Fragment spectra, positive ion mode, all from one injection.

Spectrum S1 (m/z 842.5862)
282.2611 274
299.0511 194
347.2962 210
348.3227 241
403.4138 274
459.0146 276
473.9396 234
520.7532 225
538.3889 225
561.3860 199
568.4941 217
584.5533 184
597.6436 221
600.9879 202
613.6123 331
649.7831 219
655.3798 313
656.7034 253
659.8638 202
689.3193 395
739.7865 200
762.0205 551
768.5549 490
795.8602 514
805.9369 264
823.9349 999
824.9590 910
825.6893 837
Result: Best ion formula, uncertain: C50H76N5O6+. Another ion of the same compound would help confirm this. RT = 4847 s

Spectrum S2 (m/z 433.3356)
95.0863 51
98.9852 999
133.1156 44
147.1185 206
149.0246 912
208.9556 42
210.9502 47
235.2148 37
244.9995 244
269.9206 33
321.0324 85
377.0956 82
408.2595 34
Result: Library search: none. No formula scored well. Low-mass fragments fit 147.1185 C11H15+, 95.0863 C7H11+. RT = 4872 s

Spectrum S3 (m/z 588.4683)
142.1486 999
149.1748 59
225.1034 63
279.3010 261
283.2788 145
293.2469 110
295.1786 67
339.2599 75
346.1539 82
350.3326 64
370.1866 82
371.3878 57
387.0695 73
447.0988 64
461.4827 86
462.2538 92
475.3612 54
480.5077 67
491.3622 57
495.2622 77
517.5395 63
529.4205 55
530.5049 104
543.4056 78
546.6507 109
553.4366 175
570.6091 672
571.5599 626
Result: Best ion formula, uncertain: C36H62NO5+. This scan alone may not settle the call. Much of the strong signal is not assigned to this ion. RT = 4898 s

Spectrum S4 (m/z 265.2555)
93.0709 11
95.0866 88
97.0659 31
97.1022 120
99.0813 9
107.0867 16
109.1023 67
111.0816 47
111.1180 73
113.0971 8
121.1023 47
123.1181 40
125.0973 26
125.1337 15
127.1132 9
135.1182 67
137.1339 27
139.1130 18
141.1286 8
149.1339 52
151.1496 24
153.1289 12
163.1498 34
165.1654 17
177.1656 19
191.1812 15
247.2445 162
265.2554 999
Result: Ion formula C18H33O+; adduct and structure open. Confidence 1.00. RT = 4878 s.
Peak assignments: 93.0709 = C7H9+; 95.0866 = C7H11+; 97.0659 = C6H9O+; 97.1022 = C7H13+; 99.0813 = C6H11O+; 107.0867 = C8H11+; 109.1023 = C8H13+; 111.0816 = C7H11O+; 111.1180 = C8H15+; 113.0971 = C7H13O+; 121.1023 = C9H13+; 123.1181 = C9H15+; 125.0973 = C8H13O+; 125.1337 = C9H17+; 127.1132 = C8H15O+; 135.1182 = C10H15+; 137.1339 = C10H17+; 139.1130 = C9H15O+; 141.1286 = C9H17O+; 149.1339 = C11H17+; 151.1496 = C11H19+; 153.1289 = C10H17O+; 163.1498 = C12H19+; 165.1654 = C12H21+; 177.1656 = C13H21+ (C5H12O lost); 191.1812 = C14H23+ (C4H10O lost); 247.2445 = C18H31+ (H2O lost); 265.2554 = C18H33O+ (precursor)

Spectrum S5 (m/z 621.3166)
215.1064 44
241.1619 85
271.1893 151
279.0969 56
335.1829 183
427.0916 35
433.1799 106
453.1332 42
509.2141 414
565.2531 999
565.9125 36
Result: Likely formula C33H50O7P2 ([M+H]+, ion C33H51O7P2+). This scan alone may not settle the call. Confidence 0.89. RT = 4871 s.
Peak assignments: 241.1619 = C17H21O+; 335.1829 = C26H23+; 565.2531 = C29H43O7P2+ (C4H8 lost)
Structure candidates for C33H50O7P2 [M+H]+, most likely first: CC(C)(C)c1ccc(OP2OCC3(CO2)COP(=O)(Oc2ccc(C(C)(C)C)cc2C(C)(C)C)OC3)c(C(C)(C)C)c1, p=0.29; CC(C)(C)c1ccc(OP2(=O)OCC3(CO2)COP(=O)(c2ccc(C(C)(C)C)cc2C(C)(C)C)OC3)c(C(C)(C)C)c1 (in silico), p=0.03; none of these, p=0.68

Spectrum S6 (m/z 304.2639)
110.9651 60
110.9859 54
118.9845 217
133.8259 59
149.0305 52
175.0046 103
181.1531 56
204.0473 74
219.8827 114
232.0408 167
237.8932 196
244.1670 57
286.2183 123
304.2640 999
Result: Best ion formula, uncertain: C18H35NNaO+. Another ion of the same compound would help confirm this. RT = 4840 s

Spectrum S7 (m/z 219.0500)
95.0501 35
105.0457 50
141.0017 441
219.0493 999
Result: Likely Diphenylsulfone, O=S(=O)(c1ccccc1)c1ccccc1 or a close isomer (C12H10O2S, [M+H]+). Confidence 0.87. RT = 4825 s.
Peak assignments: 95.0501 = C6H7O+; 141.0017 = C6H5O2S+ (C6H6 lost); 219.0493 = C12H11O2S+ (precursor)
Structure candidates for C12H10O2S [M+H]+, most likely first: Diphenylsulfone, O=S(=O)(c1ccccc1)c1ccccc1, p=0.46; none of these, p=0.54

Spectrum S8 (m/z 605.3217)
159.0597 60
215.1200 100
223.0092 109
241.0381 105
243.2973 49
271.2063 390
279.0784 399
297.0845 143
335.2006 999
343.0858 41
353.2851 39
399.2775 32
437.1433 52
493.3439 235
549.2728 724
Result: Ion formula C33H51O6P2+; adduct and structure open. This scan alone may not settle the call. RT = 4856 s

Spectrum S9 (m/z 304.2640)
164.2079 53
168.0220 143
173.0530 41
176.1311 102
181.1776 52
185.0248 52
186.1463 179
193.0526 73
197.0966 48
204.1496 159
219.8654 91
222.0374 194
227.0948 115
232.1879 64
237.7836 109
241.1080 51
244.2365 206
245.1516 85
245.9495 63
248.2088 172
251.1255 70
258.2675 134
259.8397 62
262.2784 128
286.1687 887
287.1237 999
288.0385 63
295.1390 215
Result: Best ion formula, uncertain: C18H35NNaO+. Another ion of the same compound would help confirm this. Much of the strong signal is not assigned to this ion. RT = 4907 s

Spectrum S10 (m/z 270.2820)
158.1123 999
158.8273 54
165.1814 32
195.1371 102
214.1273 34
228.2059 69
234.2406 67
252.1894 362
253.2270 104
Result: Best ion formula, uncertain: C17H36NO+. This scan alone may not settle the call. Much of the strong signal is not assigned to this ion. RT = 4862 s

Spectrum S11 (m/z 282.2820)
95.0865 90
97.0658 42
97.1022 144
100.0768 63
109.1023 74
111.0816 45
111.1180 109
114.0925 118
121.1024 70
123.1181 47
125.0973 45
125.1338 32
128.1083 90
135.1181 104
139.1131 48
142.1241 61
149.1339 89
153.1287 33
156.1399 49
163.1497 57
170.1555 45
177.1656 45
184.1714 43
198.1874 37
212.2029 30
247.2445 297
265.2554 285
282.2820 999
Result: Tentatively the lipid FA 18:1 amide (C18H35NO, [M+H]+). Confidence 0.53. RT = 4870 s.
Peak assignments: 95.0865 = C7H11+; 97.0658 = C6H9O+; 97.1022 = C7H13+; 100.0768 = C5H10NO+; 109.1023 = C8H13+; 111.0816 = C7H11O+; 111.1180 = C8H15+; 114.0925 = C6H12NO+; 121.1024 = C9H13+; 123.1181 = C9H15+; 125.0973 = C8H13O+; 125.1338 = C9H17+; 128.1083 = C7H14NO+; 135.1181 = C10H15+; 139.1131 = C9H15O+; 142.1241 = C8H16NO+; 149.1339 = C11H17+; 153.1287 = C10H17O+; 156.1399 = C9H18NO+; 170.1555 = C10H20NO+; 184.1714 = C11H22NO+ (C7H14 lost); 198.1874 = C12H24NO+ (C6H12 lost); 212.2029 = C13H26NO+ (C5H10 lost); 247.2445 = C18H31+ (H2O + NH3 lost); 265.2554 = C18H33O+ (NH3 lost); 282.2820 = C18H36NO+ (precursor)

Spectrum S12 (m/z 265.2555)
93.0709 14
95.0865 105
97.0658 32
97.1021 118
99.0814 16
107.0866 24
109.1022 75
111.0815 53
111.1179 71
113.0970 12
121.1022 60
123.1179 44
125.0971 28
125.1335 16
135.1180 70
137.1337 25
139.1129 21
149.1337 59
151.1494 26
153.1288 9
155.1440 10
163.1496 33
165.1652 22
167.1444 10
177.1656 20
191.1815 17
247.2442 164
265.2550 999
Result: Ion formula C18H33O+; adduct and structure open. Confidence 1.00. RT = 4810 s.
Peak assignments: 93.0709 = C7H9+; 95.0865 = C7H11+; 97.0658 = C6H9O+; 97.1021 = C7H13+; 99.0814 = C6H11O+; 107.0866 = C8H11+; 109.1022 = C8H13+; 111.0815 = C7H11O+; 111.1179 = C8H15+; 113.0970 = C7H13O+; 121.1022 = C9H13+; 123.1179 = C9H15+; 125.0971 = C8H13O+; 125.1335 = C9H17+; 135.1180 = C10H15+; 137.1337 = C10H17+; 139.1129 = C9H15O+; 149.1337 = C11H17+; 151.1494 = C11H19+; 153.1288 = C10H17O+; 155.1440 = C10H19O+; 163.1496 = C12H19+; 165.1652 = C12H21+; 167.1444 = C11H19O+ (C7H14 lost); 177.1656 = C13H21+ (C5H12O lost); 191.1815 = C14H23+ (C4H10O lost); 247.2442 = C18H31+ (H2O lost); 265.2550 = C18H33O+ (precursor)

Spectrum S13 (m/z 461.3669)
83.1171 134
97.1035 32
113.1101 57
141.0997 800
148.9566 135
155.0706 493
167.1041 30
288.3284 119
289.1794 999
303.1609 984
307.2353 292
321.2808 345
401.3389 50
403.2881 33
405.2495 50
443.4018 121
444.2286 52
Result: Best ion formula, uncertain: C29H49O4+. Much of the strong signal is not assigned to this ion. RT = 4905 s

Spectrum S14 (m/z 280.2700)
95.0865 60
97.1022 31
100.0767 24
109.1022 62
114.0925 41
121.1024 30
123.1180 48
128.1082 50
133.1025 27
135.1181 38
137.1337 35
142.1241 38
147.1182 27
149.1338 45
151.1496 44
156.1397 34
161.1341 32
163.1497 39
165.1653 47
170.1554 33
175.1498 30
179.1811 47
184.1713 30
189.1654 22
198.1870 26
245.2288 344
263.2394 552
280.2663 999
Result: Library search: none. No formula scored well. RT = 4853 s

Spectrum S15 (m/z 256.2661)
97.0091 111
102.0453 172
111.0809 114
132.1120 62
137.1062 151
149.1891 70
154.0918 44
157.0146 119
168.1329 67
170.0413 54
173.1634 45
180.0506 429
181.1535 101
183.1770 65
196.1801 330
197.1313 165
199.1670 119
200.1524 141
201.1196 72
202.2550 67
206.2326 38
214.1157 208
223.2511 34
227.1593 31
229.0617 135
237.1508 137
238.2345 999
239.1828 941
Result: Best ion formula, uncertain: C16H34NO+. This scan alone may not settle the call. Much of the strong signal is not assigned to this ion. RT = 4863 s

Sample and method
Source: Mus musculus
Mass spectrometer: LTQ Orbitrap Velos
Preparation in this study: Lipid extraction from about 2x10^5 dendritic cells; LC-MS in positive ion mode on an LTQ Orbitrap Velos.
Run details: time: 12 h; method: lipidomics, positive mode, LTQ Orbitrap Velos; material: dendritic cells; treatment: mock inoculum
Project: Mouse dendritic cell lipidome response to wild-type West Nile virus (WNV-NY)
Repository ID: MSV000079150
